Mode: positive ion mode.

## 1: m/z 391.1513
206.0814 100 C11H12NO3+ (C8H11NO4 lost)
186.0763 65 C8H12NO4+
391.1496 40 C19H23N2O7+ (precursor)
149.0236 30 C8H5O3+
122.0238 23 C6H4NO2+
299.1028 20 C16H15N2O4+ (C3H8O3 lost)
373.1389 17 C19H21N2O6+ (H2O lost)
341.1140 13 C18H17N2O5+ (CH6O2 lost)
138.0551 12 C7H8NO2+
154.0500 12 C7H8NO3+
331.1294 12 C17H19N2O5+ (C2H4O2 lost)
309.0867 11 C17H13N2O4+ (C2H10O3 lost)
178.0864 10 C10H12NO2+
281.0927 9 C16H13N2O3+ (C3H10O4 lost)
210.0765 5 C10H12NO4+ (C9H11NO3 lost)
359.1243 4 C18H19N2O6+ (CH4O lost)
313.1181 4
Best ion formula, uncertain: C19H23N2O7+. tR 127 s.

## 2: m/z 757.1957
163.0392 100 C9H7O3+
313.0705 47 C17H13O6+
283.0602 29 C16H11O5+
337.0708 23 C19H13O6+
367.0818 11 C20H15O7+
433.1137 10 C21H21O10+
379.0820 9 C21H15O7+
415.1034 9 C21H19O9+
147.0442 8 C9H7O2+
397.0929 7 C21H17O8+
307.0821 6 C15H15O7+
145.0285 6 C9H5O2+
309.0752 5 C18H13O5+
361.0719 5 C21H13O6+
135.0444 4 C8H7O2+
329.0655 4 C17H13O7+
323.0906 4 C19H15O5+
271.0596 4 C15H11O5+
Tentatively O=C(C=Cc1ccc(O)c(O)c1)OCC1OC(OC2C(c3c(O)cc4oc(-c5ccc(O)cc5)cc(=O)c4c3O)OC(CO)C(O)C2O)C(O)C(O)C1O or a related isomer (C36H36O18, [M+H]+). Class: Flavonoids. tR 154 s.
Possible structures for C36H36O18 [M+H]+ (probability): 23% O=C(C=Cc1ccc(O)c(O)c1)OCC1OC(OC2C(c3c(O)cc4oc(-c5ccc(O)cc5)cc(=O)c4c3O)OC(CO)C(O)C2O)C(O)C(O)C1O; 8% Isovitexin 7-O-(6'''-caffeoyl)-glucopyranoside, O=C(C=Cc1ccc(O)c(O)c1)OCC1OC(Oc2cc3oc(-c4ccc(O)cc4)cc(=O)c3c(O)c2C2OC(CO)C(O)C(O)C2O)C(O)C(O)C1O; 69% other

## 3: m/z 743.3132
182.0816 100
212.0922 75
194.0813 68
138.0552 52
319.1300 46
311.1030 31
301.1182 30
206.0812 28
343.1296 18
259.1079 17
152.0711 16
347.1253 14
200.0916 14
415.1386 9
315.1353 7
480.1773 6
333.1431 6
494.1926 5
Low-mass fragments fit 152.0711 C8H10NO2+, 138.0552 C7H8NO2+. tR 151 s.

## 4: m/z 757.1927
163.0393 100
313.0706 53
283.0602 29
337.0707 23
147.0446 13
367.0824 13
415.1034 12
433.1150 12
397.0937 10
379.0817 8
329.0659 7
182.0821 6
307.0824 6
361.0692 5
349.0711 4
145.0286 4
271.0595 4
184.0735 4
Tentative formulas, best first: C43H33O13+, score 0.56. If right, neutral C43H32O13, [M+H]+. Assuming C43H33O13+: main product ions: 433.1150 C21H21O10+, 415.1034 C21H19O9+, 397.0937 C21H17O8+, 379.0817 C21H15O7+, 367.0824 C20H15O7+, 349.0711 C20H13O6+, 337.0707 C19H13O6+, 329.0659 C17H13O7+, 313.0706 C17H13O6+, 307.0824 C15H15O7+, 283.0602 C16H11O5+, 271.0595 C15H11O5+, 163.0393 C9H7O3+, 147.0446 C9H7O2+, 145.0286 C9H5O2+. tR 155 s.

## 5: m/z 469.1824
252.1233 100 C13H18NO4+
222.0766 23 C11H12NO4+
238.1077 18 C12H16NO4+
237.1000 18 C12H15NO4+•
206.0815 13 C11H12NO3+
253.1307 9
194.0816 6 C10H12NO3+
419.1450 6 C20H23N2O8+ (CH6O2 lost)
221.1053 4
Best ion formula, uncertain: C21H29N2O10+. A better scan would help confirm this. tR 164 s.

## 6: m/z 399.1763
194.0815 100 C10H12NO3+
212.0921 84 C10H14NO4+ (C8H13NO4 lost)
152.0708 20 C8H10NO2+
271.1079 10 C15H15N2O3+ (C3H12O5 lost)
166.0866 4
C18H27N2O8+; most likely C18H26N2O8 as [M+H]+. No structure assigned. tR 109 s.

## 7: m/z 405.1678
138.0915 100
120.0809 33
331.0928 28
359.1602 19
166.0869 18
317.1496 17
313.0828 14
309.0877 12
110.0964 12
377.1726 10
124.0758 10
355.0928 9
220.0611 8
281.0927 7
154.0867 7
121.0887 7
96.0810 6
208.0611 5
Low-mass fragments fit 166.0869 C9H12NO2+, 154.0867 C8H12NO2+, 138.0915 C8H12NO+, 124.0758 C7H10NO+, 120.0809 C8H10N+, 110.0964 C7H12N+, 96.0810 C6H10N+. Tentative formulas, best first: C20H25N2O7+, score 0.35. tR 154 s.

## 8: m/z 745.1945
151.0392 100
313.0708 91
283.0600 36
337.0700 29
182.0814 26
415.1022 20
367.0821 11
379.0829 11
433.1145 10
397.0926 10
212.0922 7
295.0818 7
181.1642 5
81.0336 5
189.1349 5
Low-mass fragments fit 81.0336 C5H5O+. Tentative formulas, best first: C30H37N2O20+, score 0.32. tR 150 s.

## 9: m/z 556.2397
161.0599 100 C10H9O2+
131.0493 98 C9H7O+
137.0599 77 C8H9O2+
163.0755 51 C10H11O2+
175.0757 31 C11H11O2+
119.0492 29 C8H7O+
179.0702 25 C10H11O3+
151.0759 23 C9H11O2+
187.0754 21 C12H11O2+
311.1273 18
147.0442 16 C9H7O2+
133.0649 15 C9H9O+
205.0859 14 C12H13O3+
103.0543 12 C8H7+
309.1118 11
279.1026 10 C18H15O3+
105.0700 10 C8H9+
341.1381 10
Tentatively COc1cc(C(OC2OC(CO)C(O)C(O)C2O)C(CO)Oc2ccc(C=CCO)cc2OC)ccc1O or a related isomer (C26H34O12, [M+NH4]+). tR 120 s.
Possible structures for C26H34O12 [M+NH4]+ (probability): 30% Citrusin A, COc1cc(C=CCO)ccc1OC(CO)C(O)c1ccc(OC2OC(CO)C(O)C(O)C2O)c(OC)c1; 13% COc1ccc(C(OC2OC(CO)C(O)C(O)C2O)C(CO)Oc2ccc(C=CCO)cc2OC)cc1O; 11% COc1cc(C(OC2OC(CO)C(O)C(O)C2O)C(CO)Oc2ccc(C=CCO)cc2OC)ccc1O; 7% COc1cc(C(O)C(CO)Oc2ccc(C=CCOC3OC(CO)C(O)C(O)C3O)cc2OC)ccc1O; 7% COc1cc(C(O)C(COC2OC(CO)C(O)C(O)C2O)Oc2ccc(C=CCO)cc2OC)ccc1O; 32% other

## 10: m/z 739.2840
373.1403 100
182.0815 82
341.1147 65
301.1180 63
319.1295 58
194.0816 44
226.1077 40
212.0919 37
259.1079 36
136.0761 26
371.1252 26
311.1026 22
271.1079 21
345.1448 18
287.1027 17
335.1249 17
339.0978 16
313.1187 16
Low-mass fragments fit 136.0761 C8H10NO+. tR 165 s.

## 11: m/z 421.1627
138.0915 100 C8H12NO+
120.0808 48 C8H10N+
343.1290 41 C18H19N2O5+ (C2H6O3 lost)
389.1352 39 C19H21N2O7+ (CH4O lost)
403.1515 30 C20H23N2O7+ (H2O lost)
121.0886 26 C8H11N+•
166.0863 25 C9H12NO2+
222.1132 24 C12H16NO3+ (C8H9NO5 lost)
357.1089 21 C18H17N2O6+ (C2H8O2 lost)
371.1243 20 C19H19N2O6+ (CH6O2 lost)
361.1403 17 C18H21N2O6+ (C2H4O2 lost)
421.1636 16 C20H25N2O8+ (precursor)
124.0758 14 C7H10NO+
329.1138 13 C17H17N2O5+ (C3H8O3 lost)
148.0760 13 C9H10NO+
174.0919 12 C11H12NO+
136.0758 12 C8H10NO+
220.0977 12 C12H14NO3+
C20H25N2O8+; most likely C20H24N2O8 as [M+H]+. No structure assigned. tR 165 s.

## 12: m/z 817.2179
207.0655 100 C11H11O4+
175.0392 35 C10H7O3+
329.0656 31 C17H13O7+
299.0547 19 C16H11O6+
353.0666 16 C19H13O7+
383.0746 9
449.1086 9 C21H21O11+
395.0768 8 C21H15O8+
431.0966 7 C21H19O10+
147.0444 7 C9H7O2+
351.1080 5 C17H19O8+
413.0878 5 C21H17O9+
119.0494 5 C8H7O+
377.0661 4 C21H13O7+
Tentatively 7-O-(6-sinapoylglucosyl)isoorientin, COc1cc(C=CC(=O)OCC2OC(Oc3cc4oc(-c5ccc(O)c(O)c5)cc(=O)c4c(O)c3C3OC(CO)C(O)C(O)C3O)C(O)C(O)C2O)cc(OC)c1O or a related isomer (C38H40O20, [M+H]+). Class: Flavonoids. tR 146 s.
Possible structures for C38H40O20 [M+H]+ (probability): 27% 7-O-(6-sinapoylglucosyl)isoorientin, COc1cc(C=CC(=O)OCC2OC(Oc3cc4oc(-c5ccc(O)c(O)c5)cc(=O)c4c(O)c3C3OC(CO)C(O)C(O)C3O)C(O)C(O)C2O)cc(OC)c1O; 73% other

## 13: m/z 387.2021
123.1170 100 C9H15+
85.0286 60 C4H5O2+
207.1383 40 C13H19O2+ (C6H12O6 lost)
189.1276 14 C13H17O+ (C6H14O7 lost)
147.1171 14 C11H15+
109.1014 12 C8H13+
149.0964 11 C10H13O+
81.0702 9 C6H9+
121.1013 7 C9H13+
119.0857 6 C9H11+
125.0599 5 C7H9O2+
145.1015 5 C11H13+
225.1491 5 C13H21O3+ (C6H10O5 lost)
105.0701 4
95.0855 3
147.0806 3
C19H31O8+; most likely C19H30O8 as [M+H]+. No structure assigned. Class: Prenol lipids. tR 114 s.
Possible structures for C19H30O8 [M+H]+ (probability): 32% CC(=O)C=C(O)C1=C(C)CC(OC2OC(CO)C(O)C(O)C2O)CC1(C)C; 11% CC(=O)C=CC12OC1(C)CC(OC1OC(CO)C(O)C(O)C1O)CC2(C)C; 4% Citroside A, CC(=O)C=C=C1C(C)(C)CC(O)CC1(C)OC1OC(CO)C(O)C(O)C1O; 53% other

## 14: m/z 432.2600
123.1169 100 C9H15+
207.1384 66 C13H19O2+
85.0286 46 C4H5O2+
163.0391 26 C9H7O3+
189.1279 26 C13H17O+
164.0423 23
147.1173 14 C11H15+
218.1028 13 C9H16NO5+
225.1485 13 C13H21O3+
109.1014 9 C8H13+
133.0286 4 C8H5O2+
149.0965 4
125.0596 3
C21H38NO8+; most likely C21H34O8 as [M+NH4]+. No structure assigned. tR 112 s.

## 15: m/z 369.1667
164.0709 100 C9H10NO2+
182.0815 82 C9H12NO3+ (C8H13NO4 lost)
136.0759 12 C8H10NO+
110.0603 6 C6H8NO+
Best ion formula, uncertain: C17H25N2O7+. Another ion of the same compound would help confirm this. tR 106 s.

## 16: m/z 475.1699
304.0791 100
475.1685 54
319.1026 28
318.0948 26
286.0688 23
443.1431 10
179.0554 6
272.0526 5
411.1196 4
Mass differences fit CH4O to 443.1431. Tentative formulas, best first: C21H28N2NaO9+, score 0.22. tR 144 s.

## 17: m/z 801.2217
177.0549 100 C10H9O3+
207.0656 66 C11H11O4+
313.0704 42 C17H13O6+
343.0815 31 C18H15O7+
175.0391 27 C10H7O3+
145.0285 24 C9H5O2+
367.0819 23 C20H15O7+
283.0591 15
337.0696 13
445.1136 9 C22H21O10+
379.0818 9 C21H15O7+
397.0925 8 C21H17O8+
427.1041 7 C22H19O9+
409.0922 7 C22H17O8+
147.0444 7 C9H7O2+
415.1053 6
463.1220 4
321.0980 3
Tentatively 6'''-O-Sinapoylsaponarin, COc1cc(C=CC(=O)OCC2OC(Oc3cc4oc(-c5ccc(O)cc5)cc(=O)c4c(O)c3C3OC(CO)C(O)C(O)C3O)C(O)C(O)C2O)cc(OC)c1O or a related isomer (C38H40O19, [M+H]+). Class: Flavonoids. tR 159 s.
Possible structures for C38H40O19 [M+H]+ (probability): 14% 6'''-O-Sinapoylsaponarin, COc1cc(C=CC(=O)OCC2OC(Oc3cc4oc(-c5ccc(O)cc5)cc(=O)c4c(O)c3C3OC(CO)C(O)C(O)C3O)C(O)C(O)C2O)cc(OC)c1O; 9% 2''-O-(6-sinapoylglucosyl)isovitexin, COc1cc(C=CC(=O)OCC2OC(OC3C(c4c(O)cc5oc(-c6ccc(O)cc6)cc(=O)c5c4O)OC(CO)C(O)C3O)C(O)C(O)C2O)cc(OC)c1O; 77% other

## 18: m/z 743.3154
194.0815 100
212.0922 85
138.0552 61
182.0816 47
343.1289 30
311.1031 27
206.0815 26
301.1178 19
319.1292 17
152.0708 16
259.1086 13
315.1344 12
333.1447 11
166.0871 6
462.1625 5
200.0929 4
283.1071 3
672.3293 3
Low-mass fragments fit 166.0871 C9H12NO2+, 152.0708 C8H10NO2+, 138.0552 C7H8NO2+. tR 144 s.

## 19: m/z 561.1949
203.0528 100 C6H12NaO6+
561.1942 43 C26H34NaO12+ (precursor)
381.1297 17
137.0598 8 C8H9O2+
Likely Tanegoside (Not validated), COc1cc(C2OCC(C(OC3OC(CO)C(O)C(O)C3O)c3ccc(O)c(OC)c3)C2CO)ccc1O or a close isomer (C26H34O12, [M+Na]+). Class: Lignan glycosides. tR 116 s.
Possible structures for C26H34O12 [M+Na]+ (probability): 18% Tanegoside (Not validated), COc1cc(C2OCC(C(OC3OC(CO)C(O)C(O)C3O)c3ccc(O)c(OC)c3)C2CO)ccc1O; 82% other

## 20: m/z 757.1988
163.0393 100 C9H7O3+
313.0706 50 C17H13O6+
283.0602 27 C16H11O5+
337.0710 23 C19H13O6+
433.1138 12 C21H21O10+
415.1030 12 C21H19O9+
367.0820 10 C20H15O7+
379.0817 9 C21H15O7+
397.0922 8 C21H17O8+
307.0817 6 C15H15O7+
145.0286 6 C9H5O2+
309.0760 5 C18H13O5+
361.0710 5 C21H13O6+
271.0601 4 C15H11O5+
135.0440 4 C8H7O2+
323.0918 4 C19H15O5+
349.0714 4
295.0605 3
Tentatively O=C(C=Cc1ccc(O)c(O)c1)OCC1OC(OC2C(c3c(O)cc4oc(-c5ccc(O)cc5)cc(=O)c4c3O)OC(CO)C(O)C2O)C(O)C(O)C1O or a related isomer (C36H36O18, [M+H]+). Class: Flavonoids. tR 152 s.
Possible structures for C36H36O18 [M+H]+ (probability): 23% O=C(C=Cc1ccc(O)c(O)c1)OCC1OC(OC2C(c3c(O)cc4oc(-c5ccc(O)cc5)cc(=O)c4c3O)OC(CO)C(O)C2O)C(O)C(O)C1O; 8% Isovitexin 7-O-(6'''-caffeoyl)-glucopyranoside, O=C(C=Cc1ccc(O)c(O)c1)OCC1OC(Oc2cc3oc(-c4ccc(O)cc4)cc(=O)c3c(O)c2C2OC(CO)C(O)C(O)C2O)C(O)C(O)C1O; 69% other

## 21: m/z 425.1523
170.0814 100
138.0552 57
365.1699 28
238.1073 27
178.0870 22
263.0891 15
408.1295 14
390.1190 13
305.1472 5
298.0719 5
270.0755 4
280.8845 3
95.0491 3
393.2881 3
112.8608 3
Low-mass fragments fit 170.0814 C8H12NO3+, 138.0552 C7H8NO2+. Tentative formulas, best first: C17H26N2NaO9+, score 0.36; C23H25N2O4S+, score 0.22. tR 115 s.

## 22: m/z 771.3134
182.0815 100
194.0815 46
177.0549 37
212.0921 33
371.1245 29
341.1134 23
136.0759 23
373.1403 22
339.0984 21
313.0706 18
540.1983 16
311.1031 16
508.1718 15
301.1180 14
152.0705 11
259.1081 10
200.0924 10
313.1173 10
Low-mass fragments fit 152.0705 C8H10NO2+, 136.0759 C8H10NO+. tR 164 s.

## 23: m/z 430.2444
223.1335 100 C13H19O3+
137.0963 28 C9H13O+
163.0396 20 C9H7O3+
223.1125 5 C16H15O+
87.0442 4
121.0648 4
205.1241 3
109.0651 3
Best ion formula, uncertain: C21H36NO8+. tR 139 s.

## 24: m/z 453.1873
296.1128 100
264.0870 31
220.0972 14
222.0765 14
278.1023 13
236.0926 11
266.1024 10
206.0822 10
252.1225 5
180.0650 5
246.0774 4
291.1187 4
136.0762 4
Tentative formulas, best first: C21H29N2O9+, score 0.70. If right, neutral C21H28N2O9, [M+H]+. Assuming C21H29N2O9+: peaks explained: 296.1128 C14H18NO6+, 291.1187 C11H19N2O7+, 278.1023 C14H16NO5+, 266.1024 C13H16NO5+, 264.0870 C13H14NO5+, 252.1225 C13H18NO4+, 246.0774 C13H12NO4+, 236.0926 C12H14NO4+, 222.0765 C11H12NO4+, 220.0972 C12H14NO3+, 206.0822 C11H12NO3+, 180.0650 C9H10NO3+. tR 145 s.

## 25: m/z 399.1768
194.0814 100 C10H12NO3+
212.0920 81 C10H14NO4+ (C8H13NO4 lost)
152.0708 18 C8H10NO2+
271.1075 8 C15H15N2O3+ (C3H12O5 lost)
166.0865 5 C9H12NO2+
182.0810 4 C9H12NO3+
317.1147 3
C18H27N2O8+; most likely C18H26N2O8 as [M+H]+. No structure assigned. tR 114 s.

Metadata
Source: Cucumis melo (melon)
Mass spectrometer: Q Exactive
This injection: treatment: co-inoculation Pseudomonas chlororaphis 1606 + Bacillus subtilis 3610; time: 5 days; material: leaves
Title: bacterized leaves
Repository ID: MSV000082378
